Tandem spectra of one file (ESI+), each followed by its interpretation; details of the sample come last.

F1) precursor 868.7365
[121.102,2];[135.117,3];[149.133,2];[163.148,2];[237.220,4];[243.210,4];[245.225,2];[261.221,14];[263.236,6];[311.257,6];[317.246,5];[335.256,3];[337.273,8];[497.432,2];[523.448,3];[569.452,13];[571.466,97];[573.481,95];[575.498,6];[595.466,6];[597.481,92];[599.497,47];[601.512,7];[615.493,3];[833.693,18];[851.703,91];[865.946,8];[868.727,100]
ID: The ion is C55H98NO6+. A better scan would help confirm this. tR 9.8 min.

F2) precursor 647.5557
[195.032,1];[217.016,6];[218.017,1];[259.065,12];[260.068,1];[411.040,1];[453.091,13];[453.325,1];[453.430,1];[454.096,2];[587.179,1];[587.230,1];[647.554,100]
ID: The ion is C39H76NaO5+. Another ion of the same compound would help confirm this. tR 12.3 min.

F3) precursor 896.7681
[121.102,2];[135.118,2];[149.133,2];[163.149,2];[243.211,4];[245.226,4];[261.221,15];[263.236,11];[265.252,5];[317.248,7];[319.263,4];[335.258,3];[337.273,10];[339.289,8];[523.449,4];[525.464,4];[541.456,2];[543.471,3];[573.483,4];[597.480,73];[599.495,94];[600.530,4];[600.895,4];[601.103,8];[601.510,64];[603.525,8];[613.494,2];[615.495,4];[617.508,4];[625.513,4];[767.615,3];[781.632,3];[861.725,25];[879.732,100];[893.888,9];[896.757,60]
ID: The ion is C57H102NO6+. (p = 1.00). tR 10.1 min.

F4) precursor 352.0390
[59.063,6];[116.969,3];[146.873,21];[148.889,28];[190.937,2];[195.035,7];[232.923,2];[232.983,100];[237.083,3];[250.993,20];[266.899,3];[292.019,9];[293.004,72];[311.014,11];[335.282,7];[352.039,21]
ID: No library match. Ranked ion formulas (unconfirmed): C16H15ClNO4S+ 0.17. tR 12.7 min.

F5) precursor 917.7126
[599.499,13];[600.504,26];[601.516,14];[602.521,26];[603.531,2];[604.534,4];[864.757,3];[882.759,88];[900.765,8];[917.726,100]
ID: The ion is C57H98NaO7+. Another ion of the same compound would help confirm this. tR 9.3 min.

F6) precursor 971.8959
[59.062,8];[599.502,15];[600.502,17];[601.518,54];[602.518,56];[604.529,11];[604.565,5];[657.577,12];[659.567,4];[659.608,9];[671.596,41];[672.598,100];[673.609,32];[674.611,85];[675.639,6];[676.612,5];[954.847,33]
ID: The ion is C63H119O6+. tR 11.0 min.

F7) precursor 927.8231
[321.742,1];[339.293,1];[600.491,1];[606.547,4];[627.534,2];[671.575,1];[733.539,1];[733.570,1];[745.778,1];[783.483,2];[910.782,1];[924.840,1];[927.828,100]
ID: Best ion formula, uncertain: C58H112NaO6+. Another ion of the same compound would help confirm this. tR 11.5 min.

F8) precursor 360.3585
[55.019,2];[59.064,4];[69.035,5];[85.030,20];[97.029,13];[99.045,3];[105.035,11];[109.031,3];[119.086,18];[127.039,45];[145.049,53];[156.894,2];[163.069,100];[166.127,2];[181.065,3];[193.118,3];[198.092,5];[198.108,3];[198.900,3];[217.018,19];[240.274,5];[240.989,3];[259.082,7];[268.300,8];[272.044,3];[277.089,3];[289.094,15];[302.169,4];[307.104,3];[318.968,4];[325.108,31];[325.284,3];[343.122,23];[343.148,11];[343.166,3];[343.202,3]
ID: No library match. Formula: undetermined. Small ions: 119.086 C9H11+, 97.029 C5H5O2+, 85.030 C4H5O2+. tR 11.5 min.

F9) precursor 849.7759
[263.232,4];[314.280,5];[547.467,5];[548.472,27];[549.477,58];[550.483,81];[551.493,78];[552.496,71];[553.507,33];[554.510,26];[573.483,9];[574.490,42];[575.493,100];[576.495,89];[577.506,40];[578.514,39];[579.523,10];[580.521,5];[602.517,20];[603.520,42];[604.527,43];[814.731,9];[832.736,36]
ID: Best ion formula, uncertain: C53H102NO6+. What was isolated is the M+1 isotope of that ion. (p = 0.65). tR 10.3 min.

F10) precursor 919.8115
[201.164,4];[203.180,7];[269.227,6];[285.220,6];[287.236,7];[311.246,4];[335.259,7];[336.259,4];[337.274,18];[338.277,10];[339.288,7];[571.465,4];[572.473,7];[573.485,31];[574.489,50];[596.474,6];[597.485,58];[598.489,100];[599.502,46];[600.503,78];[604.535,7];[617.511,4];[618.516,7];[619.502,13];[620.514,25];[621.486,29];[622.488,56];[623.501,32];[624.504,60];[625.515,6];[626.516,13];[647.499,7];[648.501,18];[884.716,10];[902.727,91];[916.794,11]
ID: Best ion formula, uncertain: C57H108NO7+. What was isolated is the M+1 isotope of that ion. tR 9.9 min.

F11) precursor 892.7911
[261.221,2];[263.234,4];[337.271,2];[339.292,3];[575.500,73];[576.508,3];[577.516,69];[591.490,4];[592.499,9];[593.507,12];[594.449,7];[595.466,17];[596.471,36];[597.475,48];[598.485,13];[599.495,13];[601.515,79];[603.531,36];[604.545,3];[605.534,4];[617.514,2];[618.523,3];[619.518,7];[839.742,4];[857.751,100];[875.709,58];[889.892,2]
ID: The ion is C55H106NO7+. tR 9.5 min.

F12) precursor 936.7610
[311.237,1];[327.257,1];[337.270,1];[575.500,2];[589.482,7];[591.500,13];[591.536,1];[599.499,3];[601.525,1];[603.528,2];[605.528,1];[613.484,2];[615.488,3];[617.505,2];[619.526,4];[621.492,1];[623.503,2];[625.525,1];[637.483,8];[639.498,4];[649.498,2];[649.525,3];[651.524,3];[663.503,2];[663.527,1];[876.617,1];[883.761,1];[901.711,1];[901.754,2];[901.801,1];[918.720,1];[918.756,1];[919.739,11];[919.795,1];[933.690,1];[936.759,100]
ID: Best ion formula, uncertain: C59H102NO7+. A better scan would help confirm this. (p = 0.78). tR 9.2 min.

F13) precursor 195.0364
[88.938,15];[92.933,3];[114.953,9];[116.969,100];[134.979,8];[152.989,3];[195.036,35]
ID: Likely inorganic or metal-containing ion. (p = 0.80). tR 8.8 min.

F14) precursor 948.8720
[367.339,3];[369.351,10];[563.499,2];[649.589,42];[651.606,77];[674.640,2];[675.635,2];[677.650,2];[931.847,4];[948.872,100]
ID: Likely formula C63H110O4 ([M+NH4]+, ion C63H114NO4+). (p = 0.74). tR 12.0 min.
Structure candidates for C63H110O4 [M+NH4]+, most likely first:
- 0.19 CCCCCC=CCC=CCCCCCCCC(=O)OC(CCCCCC)CCCCCCCCCCC(=O)OC1CCC2(C)C(=CCC3C2CCC2(C)C(C(C)CCCC(C)C)CCC32)C1 (in silico)
- 0.81 not listed

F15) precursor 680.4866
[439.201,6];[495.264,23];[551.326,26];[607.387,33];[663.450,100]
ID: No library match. Ranked ion formulas (unconfirmed): C42H66NO6+ 0.10. tR 13.9 min.

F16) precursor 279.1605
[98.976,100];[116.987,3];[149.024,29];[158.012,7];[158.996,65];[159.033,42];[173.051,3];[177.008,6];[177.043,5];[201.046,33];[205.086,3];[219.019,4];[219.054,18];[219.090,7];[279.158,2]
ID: Reads as calcium adduct ion (CaC13H28O2Na+). (p = 0.75). tR 14.2 min.

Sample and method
Sample origin: Homo sapiens
Material: fasted plasma
Method: positive mode QTOF
Clinical group: bipolar disorder (type I)
Dataset: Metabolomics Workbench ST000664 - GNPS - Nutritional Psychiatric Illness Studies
